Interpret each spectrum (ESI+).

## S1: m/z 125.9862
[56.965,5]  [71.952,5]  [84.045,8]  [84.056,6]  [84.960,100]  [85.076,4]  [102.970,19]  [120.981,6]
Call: Likely calcium adduct ion: CaC3H4NO2+. RT = 6.9 min

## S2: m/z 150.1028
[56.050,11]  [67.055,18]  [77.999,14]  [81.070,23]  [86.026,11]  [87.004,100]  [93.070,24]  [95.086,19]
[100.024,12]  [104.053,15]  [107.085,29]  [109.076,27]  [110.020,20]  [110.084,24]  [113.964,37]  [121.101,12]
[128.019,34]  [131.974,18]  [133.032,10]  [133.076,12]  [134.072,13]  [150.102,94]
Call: Composition C8H12N3+; not identified further. A better scan would help confirm this. RT = 6.9 min

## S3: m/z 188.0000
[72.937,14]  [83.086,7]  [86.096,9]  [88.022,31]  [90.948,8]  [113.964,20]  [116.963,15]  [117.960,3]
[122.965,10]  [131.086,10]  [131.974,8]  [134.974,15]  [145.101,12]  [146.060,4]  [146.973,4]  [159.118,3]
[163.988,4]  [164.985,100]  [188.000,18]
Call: Likely inorganic or metal-containing ion. RT = 7.0 min

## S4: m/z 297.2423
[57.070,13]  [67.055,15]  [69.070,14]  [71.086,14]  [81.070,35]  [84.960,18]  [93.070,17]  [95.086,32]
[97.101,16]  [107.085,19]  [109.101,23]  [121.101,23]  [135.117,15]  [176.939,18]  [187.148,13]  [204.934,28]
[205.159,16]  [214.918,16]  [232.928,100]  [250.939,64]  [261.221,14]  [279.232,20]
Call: Composition C18H33O3+; not identified further. RT = 6.9 min

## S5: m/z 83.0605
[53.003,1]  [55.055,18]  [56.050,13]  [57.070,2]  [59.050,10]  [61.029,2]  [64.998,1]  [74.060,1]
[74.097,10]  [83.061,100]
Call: Ion C4H7N2+, likely [M+H]+ of C4H6N2; structure open. RT = 6.9 min

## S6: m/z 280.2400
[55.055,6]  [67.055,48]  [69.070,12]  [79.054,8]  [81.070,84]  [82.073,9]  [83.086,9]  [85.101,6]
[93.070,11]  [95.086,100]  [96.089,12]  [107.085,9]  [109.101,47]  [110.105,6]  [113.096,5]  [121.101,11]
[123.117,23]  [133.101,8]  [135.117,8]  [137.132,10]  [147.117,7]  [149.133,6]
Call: Tentative composition C16H35KN+. This ion alone may not settle the call. RT = 7.0 min

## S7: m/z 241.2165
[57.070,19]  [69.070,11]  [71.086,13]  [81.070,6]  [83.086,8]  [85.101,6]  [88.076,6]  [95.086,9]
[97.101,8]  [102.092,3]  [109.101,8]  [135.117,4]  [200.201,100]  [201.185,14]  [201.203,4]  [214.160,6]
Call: Composition C15H29O2+; not identified further. Some main peaks are unassigned, so the spectrum may be mixed. RT = 7.0 min

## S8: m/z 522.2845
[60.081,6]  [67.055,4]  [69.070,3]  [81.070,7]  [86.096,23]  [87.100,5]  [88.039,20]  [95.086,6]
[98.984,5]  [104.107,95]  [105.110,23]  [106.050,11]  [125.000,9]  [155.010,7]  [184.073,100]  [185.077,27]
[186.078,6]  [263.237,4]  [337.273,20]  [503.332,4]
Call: Likely the lipid LPS 18:2 (C24H44NO9P, [M+H]+). A better scan would help confirm this. RT = 6.8 min

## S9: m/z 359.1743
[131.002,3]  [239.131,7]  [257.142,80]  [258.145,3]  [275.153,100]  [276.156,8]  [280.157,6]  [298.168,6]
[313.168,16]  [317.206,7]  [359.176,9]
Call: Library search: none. Ranked ion formulas (unconfirmed): C15H27N4O4S+, score 0.20. Precursor loses CH2O2 to 313.168. RT = 7.0 min

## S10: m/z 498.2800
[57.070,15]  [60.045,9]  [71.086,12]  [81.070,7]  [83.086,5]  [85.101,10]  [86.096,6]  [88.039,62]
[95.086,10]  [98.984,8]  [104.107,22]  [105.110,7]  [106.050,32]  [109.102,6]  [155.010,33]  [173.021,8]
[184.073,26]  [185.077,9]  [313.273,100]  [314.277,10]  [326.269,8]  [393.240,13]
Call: A weak lead: LPS 16:0, C22H44NO9P, [M+H]+. RT = 7.0 min

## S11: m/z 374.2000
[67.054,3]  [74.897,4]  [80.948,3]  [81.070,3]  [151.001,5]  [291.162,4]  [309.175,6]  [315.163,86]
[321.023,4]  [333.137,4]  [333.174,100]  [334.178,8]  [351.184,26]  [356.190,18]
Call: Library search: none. Ranked ion formulas (unconfirmed): C18H32NO5S+, score 0.55. If right, neutral C18H31NO5S, [M+H]+. Precursor loses H2O to 356.190. RT = 7.0 min

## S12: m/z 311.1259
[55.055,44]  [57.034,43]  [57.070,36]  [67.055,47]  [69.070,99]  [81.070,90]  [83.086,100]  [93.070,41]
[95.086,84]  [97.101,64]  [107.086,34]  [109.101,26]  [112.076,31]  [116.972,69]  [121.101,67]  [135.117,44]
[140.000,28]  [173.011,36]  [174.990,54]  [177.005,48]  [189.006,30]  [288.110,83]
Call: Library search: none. No confident formula. Low-mass fragments fit 121.101 C9H13+, 95.086 C7H11+, 83.086 C6H11+, 81.070 C6H9+, 69.070 C5H9+. RT = 6.8 min

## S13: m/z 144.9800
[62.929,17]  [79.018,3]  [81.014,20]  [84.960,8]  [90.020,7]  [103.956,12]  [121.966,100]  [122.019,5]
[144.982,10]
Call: Likely inorganic or metal-containing ion. RT = 6.8 min

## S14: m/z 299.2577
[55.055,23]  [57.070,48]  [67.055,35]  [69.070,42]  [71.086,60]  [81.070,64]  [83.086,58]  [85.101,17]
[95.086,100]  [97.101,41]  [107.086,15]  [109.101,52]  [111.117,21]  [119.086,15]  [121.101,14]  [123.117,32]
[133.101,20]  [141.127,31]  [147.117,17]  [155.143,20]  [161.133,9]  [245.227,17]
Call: Ion C18H35O3+, likely [M+H]+ of C18H34O3; structure open. Class: Fatty Acyls. RT = 6.9 min.
Candidates for C18H34O3 [M+H]+, with the chance of each: 9-Oxooctadecanoic acid, CCCCCCCCCC(=O)CCCCCCCC(=O)O, p=0.30; 10-Oxooctadecanoic acid, CCCCCCCCC(=O)CCCCCCCCC(=O)O, p=0.05; FA 18:1+1O, CCCCCCCCC1OC1CCCCCCCC(=O)O, p=0.04; other, p=0.61

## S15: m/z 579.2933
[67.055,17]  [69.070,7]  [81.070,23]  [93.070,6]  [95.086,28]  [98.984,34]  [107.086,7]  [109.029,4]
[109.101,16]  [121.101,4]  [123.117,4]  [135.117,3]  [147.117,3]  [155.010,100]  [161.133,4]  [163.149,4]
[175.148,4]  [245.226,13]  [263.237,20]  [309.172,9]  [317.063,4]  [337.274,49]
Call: Tentative composition C27H48O11P+. Class: Glycerophospholipids. RT = 6.9 min

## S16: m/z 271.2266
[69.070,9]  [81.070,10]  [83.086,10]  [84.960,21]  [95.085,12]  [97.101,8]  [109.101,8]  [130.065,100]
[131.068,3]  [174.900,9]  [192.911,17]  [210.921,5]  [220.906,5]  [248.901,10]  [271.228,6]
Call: Composition C16H31O3+; not identified further. A better scan would help confirm this. Some main peaks are unassigned, so the spectrum may be mixed. RT = 6.8 min

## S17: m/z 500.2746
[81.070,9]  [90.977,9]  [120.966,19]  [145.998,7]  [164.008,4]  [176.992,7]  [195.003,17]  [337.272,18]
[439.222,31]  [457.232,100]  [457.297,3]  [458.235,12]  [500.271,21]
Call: A weak lead: LPE 18:2, C23H44NO7P, [M+Na]+. RT = 6.8 min

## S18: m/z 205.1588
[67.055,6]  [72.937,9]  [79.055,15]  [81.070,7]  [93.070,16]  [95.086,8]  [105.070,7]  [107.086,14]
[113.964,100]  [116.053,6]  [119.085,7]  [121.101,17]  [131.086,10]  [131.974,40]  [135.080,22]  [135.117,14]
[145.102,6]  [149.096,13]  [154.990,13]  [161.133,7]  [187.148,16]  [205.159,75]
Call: Composition C14H21O+; not identified further. RT = 7.0 min

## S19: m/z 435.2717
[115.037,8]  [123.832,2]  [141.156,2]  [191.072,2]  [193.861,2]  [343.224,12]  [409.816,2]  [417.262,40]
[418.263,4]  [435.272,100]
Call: Tentative composition C23H40NaO6+. RT = 6.9 min

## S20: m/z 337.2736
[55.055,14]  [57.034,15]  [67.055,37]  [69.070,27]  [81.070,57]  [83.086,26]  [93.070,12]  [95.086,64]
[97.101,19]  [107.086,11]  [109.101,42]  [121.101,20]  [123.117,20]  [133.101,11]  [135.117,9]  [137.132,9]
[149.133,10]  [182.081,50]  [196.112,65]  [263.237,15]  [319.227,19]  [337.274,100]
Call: Composition C21H37O3+; not identified further. RT = 6.9 min

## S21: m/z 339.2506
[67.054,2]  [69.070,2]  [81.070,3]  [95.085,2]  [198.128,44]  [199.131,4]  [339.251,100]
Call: Tentative composition C18H36NaO4+. A better scan would help confirm this. RT = 6.9 min

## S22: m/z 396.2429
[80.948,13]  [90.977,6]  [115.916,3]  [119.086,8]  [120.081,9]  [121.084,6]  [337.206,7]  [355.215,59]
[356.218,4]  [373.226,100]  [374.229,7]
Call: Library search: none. No confident formula. Low-mass fragments fit 120.081 C8H10N+, 119.086 C9H11+. RT = 6.8 min

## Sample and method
Organism or sample type: Escherichia coli
Instrument: Q Exactive
Preparation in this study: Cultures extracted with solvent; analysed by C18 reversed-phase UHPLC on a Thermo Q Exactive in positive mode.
Method: C18 RP-UHPLC positive, Q Exactive
Study: cheese cultures - Jan 2018
